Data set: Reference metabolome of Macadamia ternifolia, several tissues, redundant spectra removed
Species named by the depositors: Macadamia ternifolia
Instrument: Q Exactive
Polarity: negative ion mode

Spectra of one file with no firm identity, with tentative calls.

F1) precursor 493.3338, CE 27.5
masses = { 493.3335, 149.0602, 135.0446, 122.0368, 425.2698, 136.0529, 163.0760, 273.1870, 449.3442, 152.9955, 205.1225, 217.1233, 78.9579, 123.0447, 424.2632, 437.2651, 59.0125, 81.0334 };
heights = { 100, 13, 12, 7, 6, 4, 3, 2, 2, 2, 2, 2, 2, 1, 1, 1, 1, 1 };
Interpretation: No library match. No confident formula. Precursor loses CO2 to 449.3442.

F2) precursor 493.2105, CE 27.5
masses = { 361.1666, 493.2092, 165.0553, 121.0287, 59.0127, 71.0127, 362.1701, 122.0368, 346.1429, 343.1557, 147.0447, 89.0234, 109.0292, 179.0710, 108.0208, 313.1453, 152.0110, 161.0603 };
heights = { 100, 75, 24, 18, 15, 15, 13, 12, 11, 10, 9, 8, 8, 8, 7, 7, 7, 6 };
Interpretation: [M-H]- of C25H34O10; a weak lead is Secoisolariciresinol 9-xyloside, COc1cc(CC(CO)C(COC2OCC(O)C(O)C2O)Cc2ccc(O)c(OC)c2)ccc1O or something close to it. Likely class: Lignan glycosides.
Peak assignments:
  493.2092 precursor
  361.1666 C20H25O6-
  346.1429 C19H22O6-•
  343.1557 C20H23O5-
  313.1453 C19H21O4-
  179.0710 C10H11O3-
  165.0553 C9H9O3-
  161.0603 C10H9O2-
  147.0447 C9H7O2-
  122.0368 C7H6O2-•
  109.0292 C6H5O2-
Possible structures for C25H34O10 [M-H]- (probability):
  Secoisolariciresinol 9-xyloside, COc1cc(CC(CO)C(COC2OCC(O)C(O)C2O)Cc2ccc(O)c(OC)c2)ccc1O, p=0.18
  something else, p=0.82

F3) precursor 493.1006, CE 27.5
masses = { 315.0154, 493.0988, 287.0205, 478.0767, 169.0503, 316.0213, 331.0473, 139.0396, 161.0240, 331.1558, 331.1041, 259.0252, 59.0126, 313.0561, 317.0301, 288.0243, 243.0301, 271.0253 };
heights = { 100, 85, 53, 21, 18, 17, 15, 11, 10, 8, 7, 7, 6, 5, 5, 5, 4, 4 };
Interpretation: [M-H]- of C22H22O13; a weak lead is Laricitrin 3-O-glucoside, COc1cc(-c2oc3cc(O)cc(O)c3c(=O)c2OC2OC(CO)C(O)C(O)C2O)cc(O)c1O or something close to it. Likely class: Flavonoids.
Peak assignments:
  493.0988 precursor
  478.0767 C21H18O13-•
  331.0473 C16H11O8-
  317.0301 C15H9O8-
  313.0561 C13H13O9-
  259.0252 C13H7O6-
  243.0301 C13H7O5-
  169.0503 C8H9O4-
  161.0240 C9H5O3-
  139.0396 C7H7O3-

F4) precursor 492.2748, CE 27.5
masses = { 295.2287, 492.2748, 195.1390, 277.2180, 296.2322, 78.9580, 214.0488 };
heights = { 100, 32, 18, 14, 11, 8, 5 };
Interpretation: A weak lead: LPE 18:2;O, C23H44NO8P, [M-H]-.
Peak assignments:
  492.2748 precursor
  295.2287 C18H31O3-
  277.2180 C18H29O2-
  214.0488 C5H13NO6P-
  195.1390 C12H19O2-

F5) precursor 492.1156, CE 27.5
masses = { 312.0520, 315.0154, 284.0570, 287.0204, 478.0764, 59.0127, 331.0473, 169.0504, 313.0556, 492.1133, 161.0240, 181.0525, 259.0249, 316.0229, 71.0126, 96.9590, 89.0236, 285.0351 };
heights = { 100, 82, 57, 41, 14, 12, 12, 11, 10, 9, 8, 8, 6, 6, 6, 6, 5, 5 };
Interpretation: Best ion formula, uncertain: C22H22NO12-.
Peak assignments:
  492.1133 precursor
  331.0473 C16H11O8-
  312.0520 C16H10NO6-
  284.0570 C15H10NO5-
  259.0249 C13H7O6-
  169.0504 C8H9O4-
  161.0240 C9H5O3-

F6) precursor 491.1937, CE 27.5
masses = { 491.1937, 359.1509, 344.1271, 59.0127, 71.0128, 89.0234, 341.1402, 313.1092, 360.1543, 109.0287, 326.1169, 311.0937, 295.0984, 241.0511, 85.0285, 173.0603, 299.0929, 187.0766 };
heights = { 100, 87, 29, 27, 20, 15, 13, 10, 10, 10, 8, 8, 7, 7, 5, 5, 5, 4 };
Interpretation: [M-H]- of C25H32O10; a weak lead is Schizandriside, COc1cc(C2c3cc(O)c(OC)cc3CC(CO)C2COC2OCC(O)C(O)C2O)ccc1O or something close to it. Likely class: Lignan glycosides.
Peak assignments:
  491.1937 precursor
  359.1509 C20H23O6-
  344.1271 C19H20O6-•
  341.1402 C20H21O5-
  313.1092 C18H17O5-
  311.0937 C18H15O5-
  299.0929 C17H15O5-
  295.0984 C18H15O4-
  241.0511 C14H9O4-
  187.0766 C12H11O2-
  173.0603 C11H9O2-
Possible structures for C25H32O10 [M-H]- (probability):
  Schizandriside, COc1cc(C2c3cc(O)c(OC)cc3CC(CO)C2COC2OCC(O)C(O)C2O)ccc1O, p=0.20
  Isolariciresinol 9'-O-arabinofuranoside, COc1cc(C2c3cc(O)c(OC)cc3CC(CO)C2COC2OC(CO)C(O)C2O)ccc1O, p=0.06
  something else, p=0.74

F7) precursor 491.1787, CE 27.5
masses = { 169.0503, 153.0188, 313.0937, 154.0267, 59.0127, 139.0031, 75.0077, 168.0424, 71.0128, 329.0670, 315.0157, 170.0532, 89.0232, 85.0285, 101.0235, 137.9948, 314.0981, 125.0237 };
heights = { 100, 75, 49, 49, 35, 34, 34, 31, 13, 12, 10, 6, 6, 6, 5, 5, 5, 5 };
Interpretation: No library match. Formula candidates: C22H27N4O9- (score 0.22, explains 95%).

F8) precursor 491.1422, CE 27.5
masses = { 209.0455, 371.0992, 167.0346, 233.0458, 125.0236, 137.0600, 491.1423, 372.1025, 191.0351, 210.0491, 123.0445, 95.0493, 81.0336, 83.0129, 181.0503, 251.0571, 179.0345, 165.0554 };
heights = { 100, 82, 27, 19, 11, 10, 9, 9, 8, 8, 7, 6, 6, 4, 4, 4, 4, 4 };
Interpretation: [M-H]- of C20H28O14; a weak lead is CC(=O)c1c(OC2OC(CO)C(O)C(O)C2O)cc(O)c(C2OC(CO)C(O)C(O)C2O)c1O or something close to it. Likely class: Organooxygen compounds.
Peak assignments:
  491.1423 precursor
  371.0992 C16H19O10-
  233.0458 C12H9O5-
  209.0455 C10H9O5-
  191.0351 C10H7O4-
  167.0346 C8H7O4-
  123.0445 C7H7O2-
Possible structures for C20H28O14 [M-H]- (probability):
  CC(=O)c1c(OC2OC(CO)C(O)C(O)C2O)cc(O)c(C2OC(CO)C(O)C(O)C2O)c1O, p=0.16
  CC(=O)c1c(O)cc(OC2OC(CO)C(O)C(O)C2O)c(C2OC(CO)C(O)C(O)C2O)c1O (in silico), p=0.03
  something else, p=0.81
